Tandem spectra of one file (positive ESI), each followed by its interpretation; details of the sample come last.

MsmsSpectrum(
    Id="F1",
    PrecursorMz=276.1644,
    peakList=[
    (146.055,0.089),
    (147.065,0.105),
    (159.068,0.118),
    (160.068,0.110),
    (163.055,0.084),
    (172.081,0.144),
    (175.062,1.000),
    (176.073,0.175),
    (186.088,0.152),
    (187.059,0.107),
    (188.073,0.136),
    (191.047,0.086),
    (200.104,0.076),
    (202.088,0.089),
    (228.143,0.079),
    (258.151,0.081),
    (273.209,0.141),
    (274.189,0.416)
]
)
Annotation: Likely calcium adduct ion: CaC15H26NO+. This scan alone may not settle the call. Retention 235 s.

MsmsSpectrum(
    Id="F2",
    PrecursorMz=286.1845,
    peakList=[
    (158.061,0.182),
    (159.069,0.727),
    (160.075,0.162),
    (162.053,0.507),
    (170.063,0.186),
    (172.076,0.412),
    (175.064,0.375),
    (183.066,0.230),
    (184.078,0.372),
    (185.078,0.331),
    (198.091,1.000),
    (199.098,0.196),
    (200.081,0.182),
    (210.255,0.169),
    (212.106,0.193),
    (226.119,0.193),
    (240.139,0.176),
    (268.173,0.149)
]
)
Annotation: Tentatively 1-hydroxy-2-(non-1-en-1-yl)quinolin-4-one, CCCCCCCC=Cc1cc(=O)c2ccccc2n1O (C18H23NO2, [M+H]+). Class: Quinolines and derivatives. Retention 237 s.
Candidates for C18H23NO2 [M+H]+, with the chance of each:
- 1-hydroxy-2-(non-1-en-1-yl)quinolin-4-one, CCCCCCCC=Cc1cc(=O)c2ccccc2n1O: 55%
- CCCCCC=CCc1c(C)c(O)c2ccccc2[n+]1[O-]: 17%
- something else: 28%
Peak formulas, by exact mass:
- 240.139 C16H18NO+ (loss of C2H6O)
- 212.106 C14H14NO+ (loss of C4H10O)
- 198.091 C13H12NO+ (loss of C5H12O)
- 172.076 C11H10NO+
- 162.053 C9H8NO2+
- 160.075 C10H10NO+
- 158.061 C10H8NO+

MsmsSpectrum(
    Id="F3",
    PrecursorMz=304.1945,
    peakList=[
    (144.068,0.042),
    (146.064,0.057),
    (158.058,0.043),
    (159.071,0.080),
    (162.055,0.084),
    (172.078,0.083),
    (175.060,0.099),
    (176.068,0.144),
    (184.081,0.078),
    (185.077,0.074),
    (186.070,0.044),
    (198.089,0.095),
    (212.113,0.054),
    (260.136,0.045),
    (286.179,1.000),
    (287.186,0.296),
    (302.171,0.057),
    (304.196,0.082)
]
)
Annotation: Ion formula probably C18H26NO3+. This scan alone may not settle the call. Retention 237 s.
Peak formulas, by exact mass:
- 286.179 C18H24NO2+ (loss of H2O)
- 162.055 C9H8NO2+

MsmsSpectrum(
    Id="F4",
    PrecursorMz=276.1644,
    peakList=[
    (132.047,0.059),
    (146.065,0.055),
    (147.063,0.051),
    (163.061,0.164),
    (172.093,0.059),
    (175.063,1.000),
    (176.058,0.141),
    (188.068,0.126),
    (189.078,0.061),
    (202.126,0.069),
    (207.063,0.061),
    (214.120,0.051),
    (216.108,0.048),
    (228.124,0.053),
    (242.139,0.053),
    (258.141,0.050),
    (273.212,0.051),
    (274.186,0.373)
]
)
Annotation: Likely calcium adduct ion: CaC15H26NO+. This scan alone may not settle the call. Retention 237 s.

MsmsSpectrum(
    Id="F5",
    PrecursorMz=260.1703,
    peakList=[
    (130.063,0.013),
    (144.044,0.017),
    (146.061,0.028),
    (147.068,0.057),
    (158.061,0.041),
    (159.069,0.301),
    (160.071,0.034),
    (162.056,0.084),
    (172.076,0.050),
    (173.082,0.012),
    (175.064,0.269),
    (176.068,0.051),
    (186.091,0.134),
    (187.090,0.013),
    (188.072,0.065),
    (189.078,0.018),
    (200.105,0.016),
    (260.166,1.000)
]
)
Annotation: Likely calcium adduct ion: CaC15H26N+. Retention 239 s.

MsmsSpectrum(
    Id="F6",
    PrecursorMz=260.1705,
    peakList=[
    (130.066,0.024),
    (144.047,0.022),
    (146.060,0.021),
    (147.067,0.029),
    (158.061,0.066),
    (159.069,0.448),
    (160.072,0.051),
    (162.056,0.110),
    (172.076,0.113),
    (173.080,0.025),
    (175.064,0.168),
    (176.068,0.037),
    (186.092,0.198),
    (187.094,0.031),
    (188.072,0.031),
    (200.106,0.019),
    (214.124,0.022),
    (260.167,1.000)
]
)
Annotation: Likely calcium adduct ion: CaC15H26N+. Retention 241 s.

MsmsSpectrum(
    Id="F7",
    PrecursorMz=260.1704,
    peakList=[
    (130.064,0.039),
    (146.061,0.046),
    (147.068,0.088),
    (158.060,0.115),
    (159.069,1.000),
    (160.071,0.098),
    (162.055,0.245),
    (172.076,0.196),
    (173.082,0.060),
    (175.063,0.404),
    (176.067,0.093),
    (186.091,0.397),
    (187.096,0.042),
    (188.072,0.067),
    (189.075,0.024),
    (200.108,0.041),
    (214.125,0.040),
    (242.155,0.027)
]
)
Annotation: Likely calcium adduct ion: CaC15H26N+. Retention 243 s.

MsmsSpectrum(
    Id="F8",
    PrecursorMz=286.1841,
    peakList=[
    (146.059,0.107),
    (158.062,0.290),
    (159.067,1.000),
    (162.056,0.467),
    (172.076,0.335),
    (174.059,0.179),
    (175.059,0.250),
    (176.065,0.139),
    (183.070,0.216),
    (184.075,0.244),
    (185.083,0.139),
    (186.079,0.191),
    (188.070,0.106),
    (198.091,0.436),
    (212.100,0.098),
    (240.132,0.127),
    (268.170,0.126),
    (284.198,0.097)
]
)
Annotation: [M+H]+ of C18H23NO2; a weak lead is CCCCCC=CCc1c(C)c(O)c2ccccc2[n+]1[O-] or something close to it. Retention 243 s.
Candidates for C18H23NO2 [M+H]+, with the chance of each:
- CCCCCC=CCc1c(C)c(O)c2ccccc2[n+]1[O-]: 19%
- something else: 81%
Peak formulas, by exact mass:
- 268.170 C18H22NO+ (loss of H2O)
- 198.091 C13H12NO+ (loss of C5H12O)
- 188.070 C11H10NO2+ (loss of C7H14)
- 184.075 C12H10NO+
- 172.076 C11H10NO+
- 162.056 C9H8NO2+
- 146.059 C9H8NO+

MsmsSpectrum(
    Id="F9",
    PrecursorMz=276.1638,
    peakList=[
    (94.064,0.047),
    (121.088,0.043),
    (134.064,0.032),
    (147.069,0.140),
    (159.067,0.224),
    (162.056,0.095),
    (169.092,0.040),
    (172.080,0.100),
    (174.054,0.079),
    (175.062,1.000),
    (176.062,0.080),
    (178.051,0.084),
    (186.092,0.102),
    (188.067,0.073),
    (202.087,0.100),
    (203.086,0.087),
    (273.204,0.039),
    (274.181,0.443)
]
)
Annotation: Likely calcium adduct ion: CaC15H26NO+. This scan alone may not settle the call. Retention 243 s.

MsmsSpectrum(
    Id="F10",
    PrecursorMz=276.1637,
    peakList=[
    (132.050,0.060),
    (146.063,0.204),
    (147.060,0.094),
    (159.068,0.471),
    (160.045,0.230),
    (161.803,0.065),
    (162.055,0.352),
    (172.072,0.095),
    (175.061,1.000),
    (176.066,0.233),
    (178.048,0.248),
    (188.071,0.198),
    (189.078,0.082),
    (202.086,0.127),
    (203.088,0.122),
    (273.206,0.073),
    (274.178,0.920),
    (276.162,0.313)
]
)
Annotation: C16H22NO3+; most likely C16H21NO3 as [M+H]+. No structure assigned. Retention 245 s.
Candidates, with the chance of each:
- 2-heptyl-1,3-dihydroxyquinolin-4-one, CCCCCCCc1c(O)c(=O)c2ccccc2n1O as [M+H]+: 14%
- 1-hydroxy-2-(7-hydroxyheptyl)quinolin-1-ium-4-ol, OCCCCCCCc1cc(O)c2ccccc2[n+]1O as [M+H]+: 11%
- 3-hydroxy-2-(7-hydroxyheptyl)-1H-quinolin-4-one, OCCCCCCCc1nc2ccccc2c(O)c1O as [M+H]+ (in silico): 11%
- something else: 64%
Peak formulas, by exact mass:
- 276.162 C16H22NO3+ (precursor)
- 202.086 C12H12NO2+ (loss of C4H10O)
- 188.071 C11H10NO2+ (loss of C5H12O)
- 178.048 C9H8NO3+ (loss of C7H14)
- 162.055 C9H8NO2+

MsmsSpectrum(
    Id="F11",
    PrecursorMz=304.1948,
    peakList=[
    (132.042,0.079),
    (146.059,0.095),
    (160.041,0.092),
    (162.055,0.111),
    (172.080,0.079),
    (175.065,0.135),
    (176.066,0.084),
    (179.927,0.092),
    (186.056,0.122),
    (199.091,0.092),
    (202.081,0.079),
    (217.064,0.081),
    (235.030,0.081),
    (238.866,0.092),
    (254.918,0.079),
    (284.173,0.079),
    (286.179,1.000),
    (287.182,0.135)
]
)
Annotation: Ion formula probably C18H26NO3+. This scan alone may not settle the call. Retention 245 s.
Peak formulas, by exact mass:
- 286.179 C18H24NO2+ (loss of H2O)
- 162.055 C9H8NO2+
- 160.041 C9H6NO2+
- 146.059 C9H8NO+
- 132.042 C8H6NO+

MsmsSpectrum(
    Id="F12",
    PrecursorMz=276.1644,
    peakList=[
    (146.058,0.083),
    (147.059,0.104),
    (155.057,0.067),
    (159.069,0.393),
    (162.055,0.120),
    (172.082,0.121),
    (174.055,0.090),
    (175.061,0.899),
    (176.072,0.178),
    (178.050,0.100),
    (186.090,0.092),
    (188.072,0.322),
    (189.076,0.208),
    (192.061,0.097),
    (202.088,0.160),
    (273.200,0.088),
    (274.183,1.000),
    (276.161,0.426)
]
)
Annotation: Likely calcium adduct ion: CaC15H26NO+. This scan alone may not settle the call. Retention 247 s.

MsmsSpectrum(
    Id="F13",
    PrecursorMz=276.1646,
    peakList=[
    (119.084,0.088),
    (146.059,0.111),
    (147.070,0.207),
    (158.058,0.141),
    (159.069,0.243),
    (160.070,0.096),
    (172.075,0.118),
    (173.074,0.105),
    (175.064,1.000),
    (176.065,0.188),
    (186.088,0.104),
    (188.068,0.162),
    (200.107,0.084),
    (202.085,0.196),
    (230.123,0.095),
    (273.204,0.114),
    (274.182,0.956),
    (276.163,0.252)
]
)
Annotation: Likely calcium adduct ion: CaC15H26NO+. This scan alone may not settle the call. Retention 249 s.

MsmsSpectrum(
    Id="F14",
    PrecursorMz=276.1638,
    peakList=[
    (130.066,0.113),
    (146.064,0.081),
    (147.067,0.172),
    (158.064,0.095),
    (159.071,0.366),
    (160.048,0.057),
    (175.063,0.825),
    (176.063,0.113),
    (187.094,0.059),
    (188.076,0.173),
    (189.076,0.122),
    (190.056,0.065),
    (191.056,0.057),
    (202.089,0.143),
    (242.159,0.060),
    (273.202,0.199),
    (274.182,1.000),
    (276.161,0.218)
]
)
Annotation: C16H22NO3+; most likely C16H21NO3 as [M+H]+. No structure assigned. Much of the strong signal is not assigned to this ion. Retention 251 s.

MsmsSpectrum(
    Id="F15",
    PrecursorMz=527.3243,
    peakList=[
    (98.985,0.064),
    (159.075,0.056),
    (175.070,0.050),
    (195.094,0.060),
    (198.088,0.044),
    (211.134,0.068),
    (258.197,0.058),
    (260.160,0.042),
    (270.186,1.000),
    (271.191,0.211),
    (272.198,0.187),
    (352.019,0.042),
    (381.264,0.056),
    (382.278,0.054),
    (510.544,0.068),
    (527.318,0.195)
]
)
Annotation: Ion formula probably C26H48NaO9+. Much of the strong signal is not assigned to this ion. Retention 252 s.

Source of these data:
Source: Pseudomonas aeruginosa
Acquired on: microTOF LC
Sample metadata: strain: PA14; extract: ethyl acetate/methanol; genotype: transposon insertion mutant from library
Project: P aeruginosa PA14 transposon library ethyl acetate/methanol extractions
Keywords: proteomics
